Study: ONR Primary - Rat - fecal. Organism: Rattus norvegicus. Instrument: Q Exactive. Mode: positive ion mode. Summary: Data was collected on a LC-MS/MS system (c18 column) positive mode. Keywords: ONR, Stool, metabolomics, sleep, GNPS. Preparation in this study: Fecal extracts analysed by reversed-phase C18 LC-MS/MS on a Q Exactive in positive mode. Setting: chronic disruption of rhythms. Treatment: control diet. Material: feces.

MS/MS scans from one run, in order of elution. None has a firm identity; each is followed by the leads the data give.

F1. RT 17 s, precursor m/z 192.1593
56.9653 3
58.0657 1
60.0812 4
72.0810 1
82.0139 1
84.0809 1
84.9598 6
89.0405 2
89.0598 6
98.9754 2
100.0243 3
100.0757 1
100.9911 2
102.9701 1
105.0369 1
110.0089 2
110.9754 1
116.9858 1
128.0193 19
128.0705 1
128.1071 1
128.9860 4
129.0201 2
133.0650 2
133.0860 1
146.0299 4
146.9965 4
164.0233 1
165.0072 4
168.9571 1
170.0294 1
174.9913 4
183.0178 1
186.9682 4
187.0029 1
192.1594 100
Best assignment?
Ion formula probably C9H22NO3+.

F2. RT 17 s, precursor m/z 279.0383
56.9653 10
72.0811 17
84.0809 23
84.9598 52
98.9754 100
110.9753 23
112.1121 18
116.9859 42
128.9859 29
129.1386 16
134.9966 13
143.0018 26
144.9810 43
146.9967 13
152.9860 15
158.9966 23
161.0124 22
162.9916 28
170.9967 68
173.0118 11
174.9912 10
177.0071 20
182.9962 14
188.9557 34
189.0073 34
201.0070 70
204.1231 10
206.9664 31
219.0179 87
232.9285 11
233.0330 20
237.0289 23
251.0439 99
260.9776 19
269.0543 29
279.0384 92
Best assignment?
Reads as calcium adduct ion (CaC8H15O8+). Estimated probability 0.55.

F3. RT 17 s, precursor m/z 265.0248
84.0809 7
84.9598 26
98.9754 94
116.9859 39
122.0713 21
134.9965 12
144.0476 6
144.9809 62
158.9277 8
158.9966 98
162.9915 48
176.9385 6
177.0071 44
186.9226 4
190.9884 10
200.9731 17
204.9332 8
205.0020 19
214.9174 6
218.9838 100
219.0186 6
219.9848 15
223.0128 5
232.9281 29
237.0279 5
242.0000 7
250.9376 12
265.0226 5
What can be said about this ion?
Reads as calcium adduct ion (CaC8H12NO5Na+). Estimated probability 0.68.

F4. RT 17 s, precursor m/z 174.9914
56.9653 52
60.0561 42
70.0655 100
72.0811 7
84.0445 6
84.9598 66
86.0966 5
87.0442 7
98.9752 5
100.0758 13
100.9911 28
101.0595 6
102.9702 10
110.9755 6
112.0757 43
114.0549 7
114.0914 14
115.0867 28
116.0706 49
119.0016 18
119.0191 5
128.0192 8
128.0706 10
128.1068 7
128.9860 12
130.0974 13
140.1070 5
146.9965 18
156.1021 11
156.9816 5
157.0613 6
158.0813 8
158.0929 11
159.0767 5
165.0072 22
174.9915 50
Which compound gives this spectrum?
Reads as calcium adduct ion (CaC4H7O5+). Estimated probability 0.59.

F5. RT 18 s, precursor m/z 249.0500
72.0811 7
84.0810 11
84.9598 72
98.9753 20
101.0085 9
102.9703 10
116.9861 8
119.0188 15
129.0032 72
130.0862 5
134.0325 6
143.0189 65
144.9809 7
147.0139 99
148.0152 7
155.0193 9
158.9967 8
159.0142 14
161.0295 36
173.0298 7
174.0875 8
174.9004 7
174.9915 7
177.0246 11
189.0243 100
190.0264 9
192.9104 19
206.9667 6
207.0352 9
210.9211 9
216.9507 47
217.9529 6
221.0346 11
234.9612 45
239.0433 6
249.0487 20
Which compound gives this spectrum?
Fragments with one fitting formula: 174.0875 C6H12N3O3+.

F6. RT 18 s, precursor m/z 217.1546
58.0655 5 C3H8N+
70.0655 13 C4H8N+
72.0811 42 C4H10N+
84.0809 76 C5H10N+
84.9598 100
88.0760 4 C4H10NO+
95.0604 26 C5H7N2+
98.0966 6 C6H12N+
102.9703 14
112.1121 60 C7H14N+
113.1156 7
115.0867 5 C5H11N2O+
116.0705 11 C5H10NO2+
123.0915 5 C7H11N2+
127.1231 17 C7H15N2+
128.1070 12 C7H14NO+
129.1386 42 C7H17N2+
130.0863 38 C6H12NO2+
130.1423 5
142.1227 72 C8H16NO+
143.1263 11
154.0863 9 C8H12NO2+
154.1228 5 C9H16NO+
157.0974 6 C7H13N2O2+
158.0812 18 C7H12NO3+
160.9614 4
172.0971 5 C8H14NO3+
175.1194 5
188.9560 10
198.1965 5
199.1806 7
200.1033 4
206.9663 9
217.1536 14 C10H21N2O3+ precursor
Identity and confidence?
Ion formula probably C10H21N2O3+. Estimated probability 0.53.

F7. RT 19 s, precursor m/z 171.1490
56.9653 11
70.0655 6 C4H8N+
72.0447 13 C3H6NO+
72.0811 5 C4H10N+
84.0446 10 C4H6NO+
84.0809 9 C5H10N+
84.9599 5
89.0710 14 C3H9N2O+
100.0246 6
100.0757 100 C5H10NO+
110.0714 4
112.0759 8 C6H10NO+
126.0548 4
126.0914 13 C7H12NO+
128.9859 6
129.1020 4 C6H13N2O+
130.0168 8
130.0498 9
131.0190 19
146.9963 8
148.0270 4
149.0298 5
154.0350 29
171.1493 67 C9H19N2O+ precursor
What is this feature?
Ion C9H19N2O+, likely [M+H]+ of C9H18N2O; structure open. Estimated probability 0.73.

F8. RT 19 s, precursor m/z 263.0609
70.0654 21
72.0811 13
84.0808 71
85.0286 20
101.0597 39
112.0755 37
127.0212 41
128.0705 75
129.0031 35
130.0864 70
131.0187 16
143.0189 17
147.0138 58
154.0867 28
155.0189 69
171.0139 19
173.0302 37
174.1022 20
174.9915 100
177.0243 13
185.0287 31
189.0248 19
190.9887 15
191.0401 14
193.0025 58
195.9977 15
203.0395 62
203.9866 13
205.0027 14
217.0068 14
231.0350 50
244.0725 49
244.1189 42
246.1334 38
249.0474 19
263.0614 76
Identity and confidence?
Precursor loses CH4O to 231.0350, C3H9N to 203.9866, C2H4O2 to 203.0395, C5H8O4 to 131.0187. Fragments with one fitting formula: 70.0654 C4H8N+.
